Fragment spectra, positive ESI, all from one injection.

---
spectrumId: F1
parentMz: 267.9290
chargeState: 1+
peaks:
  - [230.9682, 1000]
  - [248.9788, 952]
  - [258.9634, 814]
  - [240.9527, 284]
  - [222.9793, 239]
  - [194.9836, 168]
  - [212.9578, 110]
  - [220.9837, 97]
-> Likely inorganic or metal-containing ion. (p = 0.80). tR 1.4 min.

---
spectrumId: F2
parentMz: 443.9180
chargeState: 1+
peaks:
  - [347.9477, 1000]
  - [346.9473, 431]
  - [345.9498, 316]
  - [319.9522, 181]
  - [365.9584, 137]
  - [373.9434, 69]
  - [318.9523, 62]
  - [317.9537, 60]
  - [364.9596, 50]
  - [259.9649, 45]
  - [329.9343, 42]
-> Likely inorganic or metal-containing ion. (p = 0.80). tR 1.5 min.

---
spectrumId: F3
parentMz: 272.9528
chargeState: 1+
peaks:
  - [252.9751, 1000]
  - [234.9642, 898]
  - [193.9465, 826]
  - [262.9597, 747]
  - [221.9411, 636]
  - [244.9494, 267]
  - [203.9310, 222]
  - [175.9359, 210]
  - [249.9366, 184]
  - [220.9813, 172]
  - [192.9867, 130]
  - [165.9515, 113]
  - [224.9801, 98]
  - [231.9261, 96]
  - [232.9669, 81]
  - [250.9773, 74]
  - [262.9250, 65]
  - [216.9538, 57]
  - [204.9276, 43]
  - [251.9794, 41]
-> Likely inorganic or metal-containing ion. (p = 0.80). tR 1.4 min.

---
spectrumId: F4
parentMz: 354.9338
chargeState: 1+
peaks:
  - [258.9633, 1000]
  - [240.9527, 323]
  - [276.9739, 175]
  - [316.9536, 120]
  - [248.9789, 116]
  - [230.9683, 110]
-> Likely inorganic or metal-containing ion. (p = 0.80). tR 1.4 min.

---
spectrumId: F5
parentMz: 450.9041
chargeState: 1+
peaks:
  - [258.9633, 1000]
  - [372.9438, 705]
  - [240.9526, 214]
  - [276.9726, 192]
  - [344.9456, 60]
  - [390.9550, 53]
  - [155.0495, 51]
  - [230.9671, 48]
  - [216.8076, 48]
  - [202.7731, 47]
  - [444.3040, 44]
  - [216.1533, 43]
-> Likely inorganic or metal-containing ion. (p = 0.80). tR 1.4 min.

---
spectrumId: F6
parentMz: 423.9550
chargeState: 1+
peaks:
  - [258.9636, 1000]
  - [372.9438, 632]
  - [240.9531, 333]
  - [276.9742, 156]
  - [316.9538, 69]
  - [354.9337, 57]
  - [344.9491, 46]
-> Likely inorganic or metal-containing ion. (p = 0.80). tR 1.4 min.

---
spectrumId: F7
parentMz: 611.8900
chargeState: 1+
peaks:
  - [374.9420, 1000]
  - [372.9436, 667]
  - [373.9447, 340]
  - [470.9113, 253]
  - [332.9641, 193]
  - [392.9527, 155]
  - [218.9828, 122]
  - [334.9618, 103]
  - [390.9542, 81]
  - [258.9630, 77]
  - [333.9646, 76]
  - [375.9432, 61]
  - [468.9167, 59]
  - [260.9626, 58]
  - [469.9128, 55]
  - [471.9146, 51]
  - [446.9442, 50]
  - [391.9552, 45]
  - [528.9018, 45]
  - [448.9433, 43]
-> Likely inorganic or metal-containing ion. (p = 0.80). tR 1.4 min.

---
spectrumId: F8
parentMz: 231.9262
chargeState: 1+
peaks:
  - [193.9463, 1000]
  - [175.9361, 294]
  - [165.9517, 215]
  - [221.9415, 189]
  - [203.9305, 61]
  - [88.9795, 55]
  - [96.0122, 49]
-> Likely inorganic or metal-containing ion. (p = 0.80). tR 1.5 min.

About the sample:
Source: Sorghum bicolor
Instrument: Orbitrap Fusion
Method: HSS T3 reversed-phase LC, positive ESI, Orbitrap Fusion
Strain: accession PI29
Material: root
Dataset: Sorghum Root Metabolomics
Keywords: Sorghum, root, plant
